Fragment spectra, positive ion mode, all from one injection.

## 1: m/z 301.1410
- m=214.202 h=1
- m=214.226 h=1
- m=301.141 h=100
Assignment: Ion formula C16H22NaO4+; adduct and structure open. This ion alone may not settle the call. Elutes at 3.9 min. Collision energy 30.

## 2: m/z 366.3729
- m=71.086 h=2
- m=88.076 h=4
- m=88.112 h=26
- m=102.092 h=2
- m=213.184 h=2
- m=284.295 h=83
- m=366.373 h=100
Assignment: Likely formula C24H47NO ([M+H]+, ion C24H48NO+). Estimated probability 0.73. The spectrum may be mixed. Elutes at 4.0 min. Collision energy 30.
Possible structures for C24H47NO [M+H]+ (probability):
- N-cyclohexyloctadecanamide, CCCCCCCCCCCCCCCCCC(=O)NC1CCCCC1 30%
- amylamine-C19:1, CCCCCCCCC=CCCCCCCCCC(=O)NCCCCC 4%
- not listed 66%
Fragment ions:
- 88.076 C4H10NO+
- 88.112 C5H14N+
- 284.295 C18H38NO+
- 366.373 C24H48NO+ (precursor)

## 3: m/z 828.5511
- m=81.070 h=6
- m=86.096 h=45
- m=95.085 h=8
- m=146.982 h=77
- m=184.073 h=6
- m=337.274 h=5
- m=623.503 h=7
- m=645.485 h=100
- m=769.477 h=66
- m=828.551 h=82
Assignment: Likely formula C46H80NO8P ([M+Na]+, ion C46H80NNaO8P+). Estimated probability 0.80. Elutes at 4.5 min. Collision energy 30.
Fragment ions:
- 81.070 C6H9+
- 86.096 C5H12N+
- 95.085 C7H11+
- 146.982 C2H5NaO4P+
- 337.274 C21H37O3+
- 623.503 C41H67O4+
- 769.477 C43H71NaO8P+
- 828.551 C46H80NNaO8P+ (precursor)

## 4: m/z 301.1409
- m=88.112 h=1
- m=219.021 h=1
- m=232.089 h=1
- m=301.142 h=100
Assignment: Ion formula C16H22NaO4+; adduct and structure open. This scan alone may not settle the call. Elutes at 4.2 min. Collision energy 30.

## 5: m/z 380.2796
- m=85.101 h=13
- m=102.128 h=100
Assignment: Tentative composition C22H38NO4+. Estimated probability 0.74. Elutes at 4.0 min. Collision energy 30.
Fragment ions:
- 85.101 C6H13+
- 102.128 C6H16N+

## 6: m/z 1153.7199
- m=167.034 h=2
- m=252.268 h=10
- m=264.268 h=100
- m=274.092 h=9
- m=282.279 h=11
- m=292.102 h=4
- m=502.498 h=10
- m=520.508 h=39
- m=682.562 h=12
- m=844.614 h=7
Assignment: [M+H]+ of C57H104N2O21; a weak lead is GM3 d18:1/16:0, CCCCCCCCCCCCCC=CC(O)C(COC1OC(CO)C(OC2OC(CO)C(O)C(OC3(C(=O)O)CC(O)C(NC(C)=O)C(C(O)C(O)CO)O3)C2O)C(O)C1O)NC(=O)CCCCCCCCCCCCCCC or something close to it. Estimated probability 0.58. Elutes at 4.0 min. Collision energy 30.
Possible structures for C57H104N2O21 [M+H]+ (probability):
- GM3 d18:1/16:0, CCCCCCCCCCCCCC=CC(O)C(COC1OC(CO)C(OC2OC(CO)C(O)C(OC3(C(=O)O)CC(O)C(NC(C)=O)C(C(O)C(O)CO)O3)C2O)C(O)C1O)NC(=O)CCCCCCCCCCCCCCC 58%
- not listed 42%
Fragment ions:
- 252.268 C17H34N+
- 264.268 C18H34N+
- 274.092 C11H16NO7+
- 282.279 C18H36NO+
- 292.102 C11H18NO8+
- 502.498 C34H64NO+
- 682.562 C40H76NO7+
- 844.614 C46H86NO12+

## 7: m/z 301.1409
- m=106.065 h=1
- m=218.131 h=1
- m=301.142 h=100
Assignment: Ion formula C16H22NaO4+; adduct and structure open. This scan alone may not settle the call. Estimated probability 0.97. Elutes at 4.4 min. Collision energy 30.
Possible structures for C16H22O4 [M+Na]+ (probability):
- Dibutyl phthalate, CCCCOC(=O)c1ccccc1C(=O)OCCCC 10%
- not listed 90%
Fragment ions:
- 218.131 C14H18O2+•
- 301.142 C16H22NaO4+ (precursor)

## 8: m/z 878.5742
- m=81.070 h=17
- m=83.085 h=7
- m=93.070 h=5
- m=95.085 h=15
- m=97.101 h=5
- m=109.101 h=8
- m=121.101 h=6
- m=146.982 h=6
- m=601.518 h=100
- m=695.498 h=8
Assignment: Likely formula C45H81O13P ([M+NH4]+, ion C45H85NO13P+). Estimated probability 0.73. Elutes at 4.4 min. Collision energy 30.
Fragment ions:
- 81.070 C6H9+
- 83.085 C6H11+
- 93.070 C7H9+
- 95.085 C7H11+
- 97.101 C7H13+
- 109.101 C8H13+
- 121.101 C9H13+
- 601.518 C39H69O4+

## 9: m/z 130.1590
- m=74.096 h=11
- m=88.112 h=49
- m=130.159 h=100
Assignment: Ion formula C8H20N+; adduct and structure open. Estimated probability 1.00. Elutes at 4.1 min. Collision energy 30.
Fragment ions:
- 74.096 C4H12N+
- 88.112 C5H14N+
- 130.159 C8H20N+ (precursor)

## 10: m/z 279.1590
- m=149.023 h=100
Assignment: Likely formula C16H22O4 ([M+H]+, ion C16H23O4+). Class: Benzene and substituted derivatives. Estimated probability 0.72. Elutes at 4.2 min. Collision energy 30.
Possible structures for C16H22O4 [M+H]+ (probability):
- Dibutyl phthalate, CCCCOC(=O)c1ccccc1C(=O)OCCCC 42%
- Diisobutyl phthalate, CC(C)COC(=O)c1ccccc1C(=O)OCC(C)C 4%
- Octyl hydrogen phthalate, CCCCCCCCOC(=O)c1ccccc1C(=O)O 4%
- not listed 50%
Fragment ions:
- 149.023 C8H5O3+

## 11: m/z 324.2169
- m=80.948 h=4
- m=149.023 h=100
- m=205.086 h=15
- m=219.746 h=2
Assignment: [M+NH4]+ of C18H26O4; a weak lead is 2-O-(3-methylbutyl) 1-O-pentyl benzene-1,2-dicarboxylate, CCCCCOC(=O)c1ccccc1C(=O)OCCC(C)C or something close to it. Class: Benzene and substituted derivatives. Estimated probability 0.51. Elutes at 3.7 min. Collision energy 30.
Fragment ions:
- 149.023 C8H5O3+

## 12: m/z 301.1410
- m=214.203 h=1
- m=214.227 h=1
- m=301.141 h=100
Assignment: Ion formula C16H22NaO4+; adduct and structure open. This ion alone may not settle the call. Elutes at 4.0 min. Collision energy 30.

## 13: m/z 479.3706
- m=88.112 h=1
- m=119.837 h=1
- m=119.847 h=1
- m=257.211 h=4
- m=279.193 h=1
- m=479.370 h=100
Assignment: Tentative composition C27H52NaO5+. Elutes at 4.2 min. Collision energy 30.
Fragment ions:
- 257.211 C15H29O3+
- 279.193 C15H28NaO3+
- 479.370 C27H52NaO5+ (precursor)

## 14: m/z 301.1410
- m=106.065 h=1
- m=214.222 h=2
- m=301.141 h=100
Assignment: Ion formula C16H22NaO4+; adduct and structure open. This ion alone may not settle the call. Elutes at 3.9 min. Collision energy 30.

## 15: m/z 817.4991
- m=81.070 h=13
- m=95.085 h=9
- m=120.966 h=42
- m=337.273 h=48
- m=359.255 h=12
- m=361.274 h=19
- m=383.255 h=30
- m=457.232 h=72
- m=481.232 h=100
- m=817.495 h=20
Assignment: Tentative composition C44H75NaO10P+. Elutes at 3.9 min. Collision energy 30.
Fragment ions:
- 81.070 C6H9+
- 95.085 C7H11+
- 337.273 C21H37O3+
- 359.255 C21H36NaO3+
- 361.274 C23H37O3+
- 457.232 C21H39NaO7P+
- 481.232 C23H39NaO7P+
- 817.495 C44H75NaO10P+ (precursor)

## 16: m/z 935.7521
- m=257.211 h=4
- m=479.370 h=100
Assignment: Tentative composition C54H104NaO10+. Estimated probability 0.86. Elutes at 4.2 min. Collision energy 30.
Fragment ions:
- 479.370 C27H52NaO5+

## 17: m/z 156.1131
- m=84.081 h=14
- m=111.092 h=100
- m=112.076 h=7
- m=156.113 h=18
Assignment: Likely formula C7H13N3O ([M+H]+, ion C7H14N3O+). Class: Carboxylic acids and derivatives. Estimated probability 0.71. Elutes at 3.6 min. Collision energy 30.
Fragment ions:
- 84.081 C5H10N+
- 111.092 C6H11N2+
- 112.076 C6H10NO+
- 156.113 C7H14N3O+ (precursor)

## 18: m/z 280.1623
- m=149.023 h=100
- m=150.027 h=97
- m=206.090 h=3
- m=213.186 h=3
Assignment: [M+H]+ of C16H22O4; a weak lead is Dibutyl phthalate, CCCCOC(=O)c1ccccc1C(=O)OCCCC or something close to it. What was isolated is the M+1 isotope of that ion. Estimated probability 0.57. Elutes at 3.6 min. Collision energy 30.

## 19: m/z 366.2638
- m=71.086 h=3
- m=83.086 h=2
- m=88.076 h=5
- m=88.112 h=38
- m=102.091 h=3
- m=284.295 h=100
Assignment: Tentative composition C21H36NO4+. This scan alone may not settle the call. The spectrum may be mixed. Elutes at 4.0 min. Collision energy 30.

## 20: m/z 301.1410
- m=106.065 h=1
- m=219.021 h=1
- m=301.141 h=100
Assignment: Tentative composition C16H22NaO4+. This scan alone may not settle the call. Elutes at 3.6 min. Collision energy 30.

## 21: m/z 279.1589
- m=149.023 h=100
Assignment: Likely formula C16H22O4 ([M+H]+, ion C16H23O4+). Class: Benzene and substituted derivatives. Estimated probability 0.77. Elutes at 4.4 min. Collision energy 30.
Possible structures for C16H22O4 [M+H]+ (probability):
- Dibutyl phthalate, CCCCOC(=O)c1ccccc1C(=O)OCCCC 44%
- Diisobutyl phthalate, CC(C)COC(=O)c1ccccc1C(=O)OCC(C)C 5%
- Octyl hydrogen phthalate, CCCCCCCCOC(=O)c1ccccc1C(=O)O 5%
- not listed 46%
Fragment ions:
- 149.023 C8H5O3+

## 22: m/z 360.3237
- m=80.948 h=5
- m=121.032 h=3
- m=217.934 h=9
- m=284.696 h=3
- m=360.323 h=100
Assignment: Ion formula C22H43NNaO+; adduct and structure open. This ion alone may not settle the call. Elutes at 3.7 min. Collision energy 30.

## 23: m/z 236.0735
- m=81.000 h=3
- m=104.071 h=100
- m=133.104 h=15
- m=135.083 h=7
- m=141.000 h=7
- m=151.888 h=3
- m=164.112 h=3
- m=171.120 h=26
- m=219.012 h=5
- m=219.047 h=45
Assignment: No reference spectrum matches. Tentative formulas, best first: C6H15NNaO7+, score 0.10. Losses from the precursor: NH3 to 219.047. Fragments with one fitting formula: 104.071 C4H10NO2+. Elutes at 4.0 min. Collision energy 30.

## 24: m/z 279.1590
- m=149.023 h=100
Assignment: [M+H]+ of C16H22O4; a weak lead is Dibutyl phthalate, CCCCOC(=O)c1ccccc1C(=O)OCCCC or something close to it. Estimated probability 0.59. Elutes at 4.1 min. Collision energy 30.
Possible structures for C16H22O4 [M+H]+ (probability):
- Dibutyl phthalate, CCCCOC(=O)c1ccccc1C(=O)OCCCC 44%
- Diisobutyl phthalate, CC(C)COC(=O)c1ccccc1C(=O)OCC(C)C 7%
- Octyl hydrogen phthalate, CCCCCCCCOC(=O)c1ccccc1C(=O)O 5%
- not listed 44%
Fragment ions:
- 149.023 C8H5O3+

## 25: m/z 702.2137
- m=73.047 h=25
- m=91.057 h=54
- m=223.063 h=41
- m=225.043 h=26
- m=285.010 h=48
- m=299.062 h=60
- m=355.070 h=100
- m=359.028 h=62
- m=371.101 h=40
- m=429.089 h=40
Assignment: Reads as siloxane background ion. Estimated probability 0.95. Elutes at 3.7 min. Collision energy 30.

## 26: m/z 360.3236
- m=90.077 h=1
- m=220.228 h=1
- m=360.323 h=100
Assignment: Ion formula C22H43NNaO+; adduct and structure open. This ion alone may not settle the call. Elutes at 3.6 min. Collision energy 30.

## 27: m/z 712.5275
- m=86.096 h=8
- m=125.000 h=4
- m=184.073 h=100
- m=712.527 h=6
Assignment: Likely formula C40H74NO7P ([M+H]+, ion C40H75NO7P+). Class: Glycerophospholipids. Estimated probability 0.85. Elutes at 4.1 min. Collision energy 30.
Fragment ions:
- 86.096 C5H12N+
- 125.000 C2H6O4P+
- 184.073 C5H15NO4P+
- 712.527 C40H75NO7P+ (precursor)

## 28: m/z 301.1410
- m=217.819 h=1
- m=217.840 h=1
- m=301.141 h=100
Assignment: Ion formula C16H22NaO4+; adduct and structure open. This ion alone may not settle the call. Elutes at 4.1 min. Collision energy 30.

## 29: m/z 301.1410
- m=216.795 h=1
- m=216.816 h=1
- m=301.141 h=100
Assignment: Ion formula C16H22NaO4+; adduct and structure open. This ion alone may not settle the call. Elutes at 3.7 min. Collision energy 30.

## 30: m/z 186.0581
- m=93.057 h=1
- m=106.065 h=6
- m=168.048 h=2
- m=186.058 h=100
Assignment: Tentative composition C8H12NO2S+. This spectrum alone may not be enough to confirm it. Estimated probability 0.77. Elutes at 3.8 min. Collision energy 30.
Fragment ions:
- 93.057 C6H7N+•
- 106.065 C7H8N+
- 168.048 C8H10NOS+
- 186.058 C8H12NO2S+ (precursor)

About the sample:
Sample origin: Homo sapiens
Mass spectrometer: Thermo Q Exactive HF hybrid Orbitrap
Run details: genotype: HADHA mutant; material: iPSC-derived cardiomyocytes; method: reversed phase C18, positive mode; mass range: lowmz; time: 12 days; treatment: fatty acid supplementation
Title: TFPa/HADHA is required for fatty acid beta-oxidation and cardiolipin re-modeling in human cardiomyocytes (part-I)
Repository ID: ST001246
